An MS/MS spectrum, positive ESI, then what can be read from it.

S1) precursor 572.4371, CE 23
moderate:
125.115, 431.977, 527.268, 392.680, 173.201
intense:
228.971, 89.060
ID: Unknown. RT = 1486 s

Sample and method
Organism: Homo sapiens
Acquired on: Thermo Orbitrap Exploris 240
Strain: HFF-hTERT fibroblasts
Treatment: mock infection
Time: 72 hours post infection
Material: cultured fibroblast cells
This injection: sample source: Primary human fibroblast cells (HFF)
Project: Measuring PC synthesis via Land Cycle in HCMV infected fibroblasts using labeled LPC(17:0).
